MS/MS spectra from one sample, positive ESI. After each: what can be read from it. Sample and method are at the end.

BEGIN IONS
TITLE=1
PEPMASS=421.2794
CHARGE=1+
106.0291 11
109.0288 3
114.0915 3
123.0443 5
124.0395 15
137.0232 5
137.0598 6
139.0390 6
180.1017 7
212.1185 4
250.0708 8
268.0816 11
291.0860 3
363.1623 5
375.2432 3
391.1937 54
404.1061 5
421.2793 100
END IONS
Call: Ion formula probably C20H38N4NaO4+. This ion alone may not settle the call. It comes off at 2.1 min.

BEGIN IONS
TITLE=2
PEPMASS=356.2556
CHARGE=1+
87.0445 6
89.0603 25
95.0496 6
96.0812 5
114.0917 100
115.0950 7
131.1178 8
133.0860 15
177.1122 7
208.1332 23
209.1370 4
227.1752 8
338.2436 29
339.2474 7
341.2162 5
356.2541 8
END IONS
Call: Ion C18H34N3O4+, likely [M+H]+ of C18H33N3O4; structure open. Estimated probability 0.81. It comes off at 2.1 min.
Peaks:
356.2541 = C18H34N3O4+ (precursor)
338.2436 = C18H32N3O3+
227.1752 = C12H23N2O2+
208.1332 = C12H18NO2+
131.1178 = C6H15N2O+
114.0917 = C6H12NO+
96.0812 = C6H10N+
95.0496 = C6H7O+
87.0445 = C4H7O2+
Structure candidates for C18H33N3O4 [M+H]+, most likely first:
CC(=O)CCCC(=O)NCCCCCC(=O)NCCCCCC(N)=O (in silico) 0.13
something else 0.87

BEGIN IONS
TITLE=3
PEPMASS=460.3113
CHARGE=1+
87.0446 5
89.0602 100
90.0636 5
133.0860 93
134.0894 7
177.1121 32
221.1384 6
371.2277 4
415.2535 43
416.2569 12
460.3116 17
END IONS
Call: Tentatively PEG-10EO, CCOCCOCCOCCOCCOCCOCCOCCOCCOCCO (C20H42O10, [M+NH4]+). Likely class: Organooxygen compounds. Estimated probability 0.55. It comes off at 2.2 min.
Peaks:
460.3116 = C20H46NO10+ (precursor)
415.2535 = C18H39O10+
371.2277 = C16H35O9+
221.1384 = C10H21O5+
177.1121 = C8H17O4+
89.0602 = C4H9O2+
87.0446 = C4H7O2+
Structure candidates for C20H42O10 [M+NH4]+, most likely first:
PEG-10EO, CCOCCOCCOCCOCCOCCOCCOCCOCCOCCO 0.55
something else 0.45

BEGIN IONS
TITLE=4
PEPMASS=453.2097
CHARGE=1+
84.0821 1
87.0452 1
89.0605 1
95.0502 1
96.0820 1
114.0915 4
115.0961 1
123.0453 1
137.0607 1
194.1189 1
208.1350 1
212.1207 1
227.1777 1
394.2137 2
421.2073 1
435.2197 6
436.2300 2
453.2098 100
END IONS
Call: Fragments with one fitting formula: 114.0915 C6H12NO+, 89.0605 C4H9O2+. It comes off at 2.2 min.

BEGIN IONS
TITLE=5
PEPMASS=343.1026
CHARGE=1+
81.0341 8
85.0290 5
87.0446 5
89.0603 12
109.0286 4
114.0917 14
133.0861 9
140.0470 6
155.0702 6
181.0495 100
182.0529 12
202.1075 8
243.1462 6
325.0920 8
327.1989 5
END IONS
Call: [M+H-H2O]+ of C15H20O10; a weak lead is COc1cc(C(=O)OCC2OC(O)C(O)C(O)C2O)cc(OC)c1O or something close to it. Estimated probability 0.51. It comes off at 2.2 min.
Peaks:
325.0920 = C15H17O8+
181.0495 = C9H9O4+
155.0702 = C8H11O3+
109.0286 = C6H5O2+
89.0603 = C4H9O2+
87.0446 = C4H7O2+
85.0290 = C4H5O2+
81.0341 = C5H5O+
Structure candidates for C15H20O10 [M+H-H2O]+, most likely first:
COc1cc(C(=O)OCC2OC(O)C(O)C(O)C2O)cc(OC)c1O 0.38
Benzoic acid + 1O, 2MeO, O-Hex, COc1cc(C(=O)OC2OC(CO)C(O)C(O)C2O)cc(OC)c1O 0.09
something else 0.53

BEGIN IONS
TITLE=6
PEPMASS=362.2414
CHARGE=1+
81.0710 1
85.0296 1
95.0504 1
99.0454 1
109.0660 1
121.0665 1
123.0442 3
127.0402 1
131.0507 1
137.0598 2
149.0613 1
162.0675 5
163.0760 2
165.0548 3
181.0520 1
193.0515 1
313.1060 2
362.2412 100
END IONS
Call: Ion C18H33N3NaO3+, likely [M+Na]+ of C18H33N3O3; structure open. This ion alone may not settle the call. Estimated probability 0.75. It comes off at 2.2 min.
Peaks:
362.2412 = C18H33N3NaO3+ (precursor)
165.0548 = C9H9O3+
163.0760 = C10H11O2+
162.0675 = C10H10O2+•
137.0598 = C8H9O2+
123.0442 = C7H7O2+

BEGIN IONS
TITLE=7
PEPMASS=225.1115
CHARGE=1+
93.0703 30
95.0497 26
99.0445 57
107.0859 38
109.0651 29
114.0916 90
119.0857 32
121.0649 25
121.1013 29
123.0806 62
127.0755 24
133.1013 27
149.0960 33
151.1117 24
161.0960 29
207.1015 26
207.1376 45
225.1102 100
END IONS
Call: Mass differences fit H2O to 207.1015, CH2O2 + H2O to 161.0960, C2H2O3 to 151.1117, C5H8O4 to 93.0703. Fragments with one fitting formula: 127.0755 C7H11O2+, 123.0806 C8H11O+, 121.1013 C9H13+, 121.0649 C8H9O+, 119.0857 C9H11+, 114.0916 C6H12NO+, 109.0651 C7H9O+, 107.0859 C8H11+, 99.0445 C5H7O2+, 95.0497 C6H7O+, 93.0703 C7H9+. It comes off at 2.2 min.

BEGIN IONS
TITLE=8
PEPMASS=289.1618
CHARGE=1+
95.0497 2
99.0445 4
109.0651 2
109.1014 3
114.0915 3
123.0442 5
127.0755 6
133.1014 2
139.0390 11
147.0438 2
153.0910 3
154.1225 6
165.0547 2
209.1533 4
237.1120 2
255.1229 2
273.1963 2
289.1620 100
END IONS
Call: Ion formula probably C12H26NaO6+. This ion alone may not settle the call. It comes off at 2.2 min.

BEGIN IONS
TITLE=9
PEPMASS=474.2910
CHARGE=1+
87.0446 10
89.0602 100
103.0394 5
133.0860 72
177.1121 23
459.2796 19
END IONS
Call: Ion C20H44NO11+, likely [M+NH4]+ of C20H40O11; structure open. Estimated probability 0.88. It comes off at 2.2 min.
Peaks:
177.1121 = C8H17O4+
103.0394 = C4H7O3+
89.0602 = C4H9O2+
87.0446 = C4H7O2+
Structure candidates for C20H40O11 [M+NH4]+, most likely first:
O=C(O)CCCOCCOCCOCCOCCOCCOCCOCCOCCO (in silico) 0.07
COC(=O)CCOCCOCCOCCOCCOCCOCCOCCOCCO 0.06
something else 0.87

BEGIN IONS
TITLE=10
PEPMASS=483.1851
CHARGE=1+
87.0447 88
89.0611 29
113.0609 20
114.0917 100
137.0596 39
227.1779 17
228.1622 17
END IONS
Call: Fragments with one fitting formula: 114.0917 C6H12NO+, 87.0447 C4H7O2+. It comes off at 2.2 min.

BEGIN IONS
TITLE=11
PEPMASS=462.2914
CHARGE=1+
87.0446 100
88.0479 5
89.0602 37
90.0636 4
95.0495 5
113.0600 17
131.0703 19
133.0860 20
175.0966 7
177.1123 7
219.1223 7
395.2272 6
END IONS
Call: Ion C19H44NO11+, likely [M+NH4]+ of C19H40O11; structure open. Likely class: Organooxygen compounds. Estimated probability 0.75. It comes off at 2.2 min.
Peaks:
395.2272 = C18H35O9+
219.1223 = C10H19O5+
177.1123 = C8H17O4+
175.0966 = C8H15O4+
131.0703 = C6H11O3+
113.0600 = C6H9O2+
95.0495 = C6H7O+
89.0602 = C4H9O2+
87.0446 = C4H7O2+
Structure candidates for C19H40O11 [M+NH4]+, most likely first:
COC(O)COCCOCCOCCOCCOCCOCCOCCOCCO 0.18
OCCOCCOCCOCCOCCOCCOCCOCCOCCOCO 0.05
something else 0.77

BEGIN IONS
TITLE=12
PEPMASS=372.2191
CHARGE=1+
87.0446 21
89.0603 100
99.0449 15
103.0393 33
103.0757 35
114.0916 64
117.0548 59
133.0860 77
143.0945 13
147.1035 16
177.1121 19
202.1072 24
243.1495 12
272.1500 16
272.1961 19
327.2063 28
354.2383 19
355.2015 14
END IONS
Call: Fragments with one fitting formula: 117.0548 C5H9O3+, 114.0916 C6H12NO+, 103.0757 C5H11O2+, 103.0393 C4H7O3+, 99.0449 C5H7O2+, 89.0603 C4H9O2+, 87.0446 C4H7O2+. Possible markers: 89.0603 (polyethylene glycol unit). Candidate ion formulas, none certain: C19H34NO4S+ (69% of fragment height). It comes off at 2.2 min.

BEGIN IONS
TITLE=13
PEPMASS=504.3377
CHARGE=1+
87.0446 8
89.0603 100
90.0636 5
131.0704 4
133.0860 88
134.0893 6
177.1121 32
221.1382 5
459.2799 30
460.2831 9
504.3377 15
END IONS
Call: Tentatively CCOCCOCCOCCOCCOCCOCCOCCOCCOCCOCCO (C22H46O11, [M+NH4]+). Likely class: Organooxygen compounds. Estimated probability 0.64. It comes off at 2.3 min.
Peaks:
504.3377 = C22H50NO11+ (precursor)
459.2799 = C20H43O11+
221.1382 = C10H21O5+
177.1121 = C8H17O4+
131.0704 = C6H11O3+
89.0603 = C4H9O2+
87.0446 = C4H7O2+
Structure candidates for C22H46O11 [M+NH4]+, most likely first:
CCOCCOCCOCCOCCOCCOCCOCCOCCOCCOCCO 0.64
OCCOCCOCCOCCOCCCCOCCOCCOCCOCCOCCO 0.03
something else 0.33

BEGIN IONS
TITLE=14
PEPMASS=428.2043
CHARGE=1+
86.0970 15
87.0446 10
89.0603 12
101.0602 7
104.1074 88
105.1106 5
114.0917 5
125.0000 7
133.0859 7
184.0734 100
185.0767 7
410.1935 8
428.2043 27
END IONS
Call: Probably LPC 9:1;O2, C17H34NO9P, as [M+H]+. Estimated probability 0.75. It comes off at 2.3 min.
Peaks:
428.2043 = C17H35NO9P+ (precursor)
410.1935 = C17H33NO8P+
184.0734 = C5H15NO4P+
125.0000 = C2H6O4P+
114.0917 = C6H12NO+
104.1074 = C5H14NO+
101.0602 = C5H9O2+
89.0603 = C4H9O2+
87.0446 = C4H7O2+
86.0970 = C5H12N+

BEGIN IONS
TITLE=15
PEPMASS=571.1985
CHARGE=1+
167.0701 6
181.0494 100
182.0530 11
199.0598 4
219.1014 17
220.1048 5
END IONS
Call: Ion formula probably C26H35O14+. Estimated probability 0.88. It comes off at 2.3 min.
Peaks:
219.1014 = C13H15O3+
199.0598 = C9H11O5+
181.0494 = C9H9O4+
167.0701 = C9H11O3+

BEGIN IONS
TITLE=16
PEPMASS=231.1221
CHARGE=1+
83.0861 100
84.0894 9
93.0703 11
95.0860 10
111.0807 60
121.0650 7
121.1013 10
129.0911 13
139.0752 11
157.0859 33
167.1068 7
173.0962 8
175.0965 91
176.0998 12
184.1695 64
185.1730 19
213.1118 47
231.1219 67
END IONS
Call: Ion C11H19O5+, likely [M+H]+ of C11H18O5; structure open. Estimated probability 0.81. It comes off at 2.3 min.
Peaks:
231.1219 = C11H19O5+ (precursor)
213.1118 = C11H17O4+
175.0965 = C8H15O4+
167.1068 = C10H15O2+
157.0859 = C8H13O3+
139.0752 = C8H11O2+
129.0911 = C7H13O2+
121.1013 = C9H13+
121.0650 = C8H9O+
111.0807 = C7H11O+
95.0860 = C7H11+
93.0703 = C7H9+
83.0861 = C6H11+
Structure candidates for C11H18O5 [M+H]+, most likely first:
8-(oxiran-2-ylmethoxy)-8-oxooctanoic acid, O=C(O)CCCCCCC(=O)OCC1CO1 0.23
something else 0.77

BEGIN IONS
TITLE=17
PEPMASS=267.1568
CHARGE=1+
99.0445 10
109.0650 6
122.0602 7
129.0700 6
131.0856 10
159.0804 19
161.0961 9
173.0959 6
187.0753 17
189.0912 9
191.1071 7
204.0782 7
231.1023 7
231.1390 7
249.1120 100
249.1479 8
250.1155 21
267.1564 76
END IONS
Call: Ion formula probably C13H24NaO4+. A better scan would help confirm this. It comes off at 2.3 min.

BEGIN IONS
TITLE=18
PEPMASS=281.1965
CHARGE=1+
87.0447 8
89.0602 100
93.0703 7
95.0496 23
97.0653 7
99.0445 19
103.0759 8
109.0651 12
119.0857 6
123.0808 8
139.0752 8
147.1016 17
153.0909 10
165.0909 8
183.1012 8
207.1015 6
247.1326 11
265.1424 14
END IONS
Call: Ion C13H29O6+, likely [M+H]+ of C13H28O6; structure open. Estimated probability 0.77. It comes off at 2.3 min.
Peaks:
183.1012 = C10H15O3+
165.0909 = C10H13O2+
153.0909 = C9H13O2+
147.1016 = C7H15O3+
139.0752 = C8H11O2+
123.0808 = C8H11O+
119.0857 = C9H11+
109.0651 = C7H9O+
103.0759 = C5H11O2+
99.0445 = C5H7O2+
97.0653 = C6H9O+
95.0496 = C6H7O+
93.0703 = C7H9+
89.0602 = C4H9O2+
87.0447 = C4H7O2+

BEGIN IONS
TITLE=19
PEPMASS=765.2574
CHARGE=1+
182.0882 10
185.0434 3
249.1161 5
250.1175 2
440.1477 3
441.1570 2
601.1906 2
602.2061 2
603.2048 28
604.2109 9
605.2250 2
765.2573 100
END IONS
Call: [M+Na]+ of C34H46O18; probably Eleutheroside E, COc1cc(C2OCC3C(c4cc(OC)c(OC5OC(CO)C(O)C(O)C5O)c(OC)c4)OCC23)cc(OC)c1OC1OC(CO)C(O)C(O)C1O or a near isomer. Likely class: Lignan glycosides. Estimated probability 0.76. It comes off at 2.3 min.
Peaks:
765.2573 = C34H46NaO18+ (precursor)
603.2048 = C28H36NaO13+
601.1906 = C28H34NaO13+
440.1477 = C24H24O8+•
Structure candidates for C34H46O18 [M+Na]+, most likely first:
Eleutheroside E, COc1cc(C2OCC3C(c4cc(OC)c(OC5OC(CO)C(O)C(O)C5O)c(OC)c4)OCC23)cc(OC)c1OC1OC(CO)C(O)C(O)C1O 0.76
something else 0.24

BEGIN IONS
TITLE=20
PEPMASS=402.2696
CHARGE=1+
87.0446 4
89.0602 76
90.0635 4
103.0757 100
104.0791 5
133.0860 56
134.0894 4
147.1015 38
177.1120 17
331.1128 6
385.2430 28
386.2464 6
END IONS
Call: Likely COCCOCCOCCOCCOCCOCCOCCOCCO (C17H36O9, [M+NH4]+). Likely class: Organooxygen compounds. Estimated probability 0.77. It comes off at 2.3 min.
Peaks:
385.2430 = C17H37O9+
177.1120 = C8H17O4+
147.1015 = C7H15O3+ (piece *CCOCCOCCOC)
103.0757 = C5H11O2+ (piece *CCOCCOC)
89.0602 = C4H9O2+
87.0446 = C4H7O2+
Structure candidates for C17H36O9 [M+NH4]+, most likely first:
COCCOCCOCCOCCOCCOCCOCCOCCO 0.77
something else 0.23

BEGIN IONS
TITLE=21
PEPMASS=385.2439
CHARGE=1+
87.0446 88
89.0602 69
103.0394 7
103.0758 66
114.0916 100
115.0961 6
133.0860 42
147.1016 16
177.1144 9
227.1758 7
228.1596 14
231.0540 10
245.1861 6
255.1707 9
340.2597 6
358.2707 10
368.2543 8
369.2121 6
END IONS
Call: Ion C17H37O9+, likely [M+H]+ of C17H36O9; structure open. Likely class: Organooxygen compounds. Estimated probability 0.92. It comes off at 2.3 min.
Peaks:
369.2121 = C16H33O9+
147.1016 = C7H15O3+
103.0758 = C5H11O2+
103.0394 = C4H7O3+
89.0602 = C4H9O2+
87.0446 = C4H7O2+
Structure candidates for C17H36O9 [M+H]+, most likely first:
COCCOCCOCCOCCOCCOCCOCCOCCO 0.49
something else 0.51

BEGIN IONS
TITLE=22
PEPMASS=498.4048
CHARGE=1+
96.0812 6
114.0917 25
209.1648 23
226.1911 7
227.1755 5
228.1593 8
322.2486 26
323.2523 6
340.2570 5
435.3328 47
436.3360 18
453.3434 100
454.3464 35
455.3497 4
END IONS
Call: Fragments with one fitting formula: 114.0917 C6H12NO+, 96.0812 C6H10N+. It comes off at 2.4 min.

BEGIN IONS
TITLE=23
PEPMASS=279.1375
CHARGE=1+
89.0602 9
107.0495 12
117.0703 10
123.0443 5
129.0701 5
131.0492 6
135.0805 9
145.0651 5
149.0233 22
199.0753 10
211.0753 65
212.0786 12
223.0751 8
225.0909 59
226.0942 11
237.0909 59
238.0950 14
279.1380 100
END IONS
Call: [M+H]+ of C19H18O2; a weak lead is Oc1ccc2cc1Oc1ccc(cc1)CCC=CC=CC2 or something close to it. Estimated probability 0.51. It comes off at 2.4 min.
Peaks:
279.1380 = C19H19O2+ (precursor)
237.0909 = C16H13O2+
225.0909 = C15H13O2+
223.0751 = C15H11O2+
211.0753 = C14H11O2+
199.0753 = C13H11O2+
145.0651 = C10H9O+
135.0805 = C9H11O+
131.0492 = C9H7O+
129.0701 = C10H9+
123.0443 = C7H7O2+
117.0703 = C9H9+
107.0495 = C7H7O+
Structure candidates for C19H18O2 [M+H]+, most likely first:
Oc1ccc2cc1Oc1ccc(cc1)CCC=CC=CC2 0.24
Oc1ccc2cc1-c1cc(ccc1O)CCC=CC=CC2 0.03
something else 0.73

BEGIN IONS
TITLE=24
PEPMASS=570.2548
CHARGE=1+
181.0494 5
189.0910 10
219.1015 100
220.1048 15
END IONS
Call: [M+NH4]+ of C27H36O12; a weak lead is 5'-Methoxyisolariciresinol 3alpha-O-beta-glucopyranoside, COc1cc2c(cc1O)C(c1cc(OC)c(O)c(OC)c1)C(COC1OC(CO)C(O)C(O)C1O)C(CO)C2 or something close to it. Likely class: Lignan glycosides. Estimated probability 0.53. It comes off at 2.4 min.
Peaks:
219.1015 = C13H15O3+
189.0910 = C12H13O2+
181.0494 = C9H9O4+
Structure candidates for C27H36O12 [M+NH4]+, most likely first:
5'-Methoxyisolariciresinol 3alpha-O-beta-glucopyranoside, COc1cc2c(cc1O)C(c1cc(OC)c(O)c(OC)c1)C(COC1OC(CO)C(O)C(O)C1O)C(CO)C2 0.18
Lyoniside, COc1cc(C2c3c(cc(OC)c(O)c3OC)CC(CO)C2COC2OCC(O)C(O)C2O)cc(OC)c1O 0.13
something else 0.69

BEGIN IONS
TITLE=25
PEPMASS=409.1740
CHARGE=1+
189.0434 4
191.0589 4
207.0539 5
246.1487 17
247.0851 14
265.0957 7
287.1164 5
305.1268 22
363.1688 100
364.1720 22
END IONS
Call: Mass differences fit CH2O2 to 363.1688. It comes off at 2.4 min.

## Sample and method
Source given for the study: environmental samples
Mass spectrometer: Q Exactive
Preparation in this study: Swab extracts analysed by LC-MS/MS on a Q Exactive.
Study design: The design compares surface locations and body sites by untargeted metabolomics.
Material: car surface swab
Area: Driver
Data set: MS Human habitat Group 3
